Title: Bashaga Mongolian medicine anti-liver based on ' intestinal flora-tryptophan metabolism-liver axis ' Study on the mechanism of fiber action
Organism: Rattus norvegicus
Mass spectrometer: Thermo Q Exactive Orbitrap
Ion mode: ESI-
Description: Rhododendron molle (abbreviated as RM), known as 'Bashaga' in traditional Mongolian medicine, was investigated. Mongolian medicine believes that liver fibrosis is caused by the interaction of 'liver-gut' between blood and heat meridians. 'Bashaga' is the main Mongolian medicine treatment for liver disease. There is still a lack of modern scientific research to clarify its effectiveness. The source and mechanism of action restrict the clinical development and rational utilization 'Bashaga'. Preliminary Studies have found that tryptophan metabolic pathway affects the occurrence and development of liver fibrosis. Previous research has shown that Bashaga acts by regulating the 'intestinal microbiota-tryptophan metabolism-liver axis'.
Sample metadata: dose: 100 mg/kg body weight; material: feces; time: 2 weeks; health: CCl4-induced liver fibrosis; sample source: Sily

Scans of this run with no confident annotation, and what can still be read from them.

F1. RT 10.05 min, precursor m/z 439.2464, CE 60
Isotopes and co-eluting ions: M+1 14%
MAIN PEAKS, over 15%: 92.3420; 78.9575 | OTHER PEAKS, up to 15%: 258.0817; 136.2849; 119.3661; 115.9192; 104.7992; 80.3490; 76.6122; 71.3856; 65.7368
Ion formula probably C20H40O8P-. Much of the strong signal is not assigned to this ion.

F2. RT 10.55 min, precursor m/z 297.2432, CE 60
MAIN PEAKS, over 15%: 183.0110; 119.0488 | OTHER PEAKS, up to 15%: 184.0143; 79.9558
Composition C18H33O3-; not identified further. Much of the strong signal is not assigned to this ion. The spectrum may be mixed.

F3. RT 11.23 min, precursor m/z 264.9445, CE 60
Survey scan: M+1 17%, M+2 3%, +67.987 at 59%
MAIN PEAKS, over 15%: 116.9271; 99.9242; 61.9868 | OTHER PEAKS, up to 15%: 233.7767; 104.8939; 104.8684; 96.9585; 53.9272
Likely inorganic or metal-containing ion. Confidence 0.80.

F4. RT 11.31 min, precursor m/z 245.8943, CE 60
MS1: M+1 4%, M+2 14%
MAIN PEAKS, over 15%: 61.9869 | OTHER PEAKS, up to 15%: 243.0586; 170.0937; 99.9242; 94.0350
Likely inorganic or metal-containing ion. Confidence 0.65.

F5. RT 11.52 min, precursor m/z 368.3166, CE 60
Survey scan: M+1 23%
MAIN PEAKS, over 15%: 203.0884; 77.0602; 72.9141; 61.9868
Ion formula probably C22H42NO3-. Much of the strong signal is not assigned to this ion.

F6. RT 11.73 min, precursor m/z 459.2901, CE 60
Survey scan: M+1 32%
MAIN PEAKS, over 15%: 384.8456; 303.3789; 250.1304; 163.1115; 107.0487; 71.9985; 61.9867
Ion formula probably C31H39O3-. Much of the strong signal is not assigned to this ion.

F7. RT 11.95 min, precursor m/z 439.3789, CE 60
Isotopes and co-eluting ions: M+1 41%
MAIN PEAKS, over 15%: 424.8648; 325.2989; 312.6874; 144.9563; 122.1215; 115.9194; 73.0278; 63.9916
Ion formula probably C27H51O4-. Much of the strong signal is not assigned to this ion.

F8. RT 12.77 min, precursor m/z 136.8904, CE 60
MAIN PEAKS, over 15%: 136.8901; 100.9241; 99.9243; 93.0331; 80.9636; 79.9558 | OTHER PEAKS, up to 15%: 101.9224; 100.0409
Likely inorganic or metal-containing ion. Confidence 0.80.

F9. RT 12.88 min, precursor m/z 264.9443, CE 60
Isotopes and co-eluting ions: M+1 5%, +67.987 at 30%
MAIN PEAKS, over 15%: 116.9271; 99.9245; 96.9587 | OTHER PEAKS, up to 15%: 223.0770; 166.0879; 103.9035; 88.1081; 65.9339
Likely inorganic or metal-containing ion. Confidence 0.80.

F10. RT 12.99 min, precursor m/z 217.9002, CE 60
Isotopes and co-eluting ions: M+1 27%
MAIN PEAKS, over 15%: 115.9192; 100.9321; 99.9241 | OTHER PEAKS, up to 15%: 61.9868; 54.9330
Likely inorganic or metal-containing ion. Confidence 0.80.
